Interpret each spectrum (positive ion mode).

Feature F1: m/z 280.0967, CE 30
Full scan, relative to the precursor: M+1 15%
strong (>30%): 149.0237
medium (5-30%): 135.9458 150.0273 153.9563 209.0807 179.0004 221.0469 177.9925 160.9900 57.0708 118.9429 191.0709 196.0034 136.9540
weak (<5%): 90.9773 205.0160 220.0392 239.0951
Ranked ion formulas (unconfirmed): C17H14NO3+ (score 0.49, explains 30%). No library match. RT 2701 s.

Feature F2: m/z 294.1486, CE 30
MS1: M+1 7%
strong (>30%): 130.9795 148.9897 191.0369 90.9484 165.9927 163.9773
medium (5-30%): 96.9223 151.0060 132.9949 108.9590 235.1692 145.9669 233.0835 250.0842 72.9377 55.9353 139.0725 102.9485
Probably not a sample metabolite as such: iron adduct ion, FeC12H30O4+. (p = 0.83). RT 2697 s.

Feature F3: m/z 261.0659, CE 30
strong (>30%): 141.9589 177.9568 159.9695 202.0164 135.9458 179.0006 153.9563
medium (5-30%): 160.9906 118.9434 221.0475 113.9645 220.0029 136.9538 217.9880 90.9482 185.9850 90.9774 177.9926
Probably not a sample metabolite as such: iron adduct ion, FeC9H19NO4+. (p = 0.83). RT 2696 s.

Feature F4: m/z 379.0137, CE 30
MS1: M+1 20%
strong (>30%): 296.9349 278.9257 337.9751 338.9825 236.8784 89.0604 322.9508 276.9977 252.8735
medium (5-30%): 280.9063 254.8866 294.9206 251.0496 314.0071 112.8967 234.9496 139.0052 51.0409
Likely inorganic or metal-containing ion. (p = 0.80). RT 2694 s.

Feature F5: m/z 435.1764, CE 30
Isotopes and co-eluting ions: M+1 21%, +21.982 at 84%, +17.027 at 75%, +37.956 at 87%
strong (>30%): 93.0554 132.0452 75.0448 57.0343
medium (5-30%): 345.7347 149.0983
Tentative composition C21H27N2O8+. (p = 0.63). RT 2698 s.
Ranked candidates for C21H26N2O8 [M+H]+: O=C(Nc1ccc(Cc2ccc(NC(=O)OCC(O)CO)cc2)cc1)OCC(O)CO (in silico), p=0.18; other, p=0.82
Fragment ions: 57.0343 C3H5O+; 75.0448 C3H7O2+; 93.0554 C3H9O3+; 132.0452 C8H6NO+

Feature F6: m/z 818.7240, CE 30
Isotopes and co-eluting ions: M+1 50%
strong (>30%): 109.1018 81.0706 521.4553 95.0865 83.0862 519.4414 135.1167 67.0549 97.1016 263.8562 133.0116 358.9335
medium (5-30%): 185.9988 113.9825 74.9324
Tentative composition C51H96NO6+. (p = 0.80). RT 2701 s.
Fragment ions: 67.0549 C5H7+; 81.0706 C6H9+; 83.0862 C6H11+; 95.0865 C7H11+; 97.1016 C7H13+; 109.1018 C8H13+; 135.1167 C10H15+; 519.4414 C33H59O4+

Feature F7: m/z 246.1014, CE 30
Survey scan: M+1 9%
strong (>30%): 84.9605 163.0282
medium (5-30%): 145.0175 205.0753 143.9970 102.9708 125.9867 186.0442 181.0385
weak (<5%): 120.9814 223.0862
Probably not a sample metabolite as such: calcium adduct ion, CaC9H20NO4+. (p = 0.85). RT 2692 s.

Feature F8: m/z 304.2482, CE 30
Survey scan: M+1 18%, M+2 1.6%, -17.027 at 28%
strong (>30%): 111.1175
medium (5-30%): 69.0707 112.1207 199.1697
[M+NH4]+ of C16H30O4, probably 2,2,4-Trimethyl-1,3-pentadienol diisobutyrate, CC(C)C(=O)OCC(C)(C)C(OC(=O)C(C)C)C(C)C. (p = 0.87). RT 2691 s.
Ranked candidates for C16H30O4 [M+NH4]+: 2,2,4-Trimethyl-1,3-pentadienol diisobutyrate, CC(C)C(=O)OCC(C)(C)C(OC(=O)C(C)C)C(C)C, p=0.87; (3-butanoyloxy-2,2,4-trimethylpentyl) butanoate, CCCC(=O)OCC(C)(C)C(OC(=O)CCC)C(C)C, p=0.04; other, p=0.09
Fragment ions: 69.0707 C5H9+; 111.1175 C8H15+ loss of C8H19NO4; 199.1697 C12H23O2+ loss of C4H11NO2

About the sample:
Species named by the depositors: Reticulitermes speratus
MS platform: Q Exactive
Sample: isolate: WMC_MT548; organism: Reticulitermes speratus; tissue: Worker midgut content
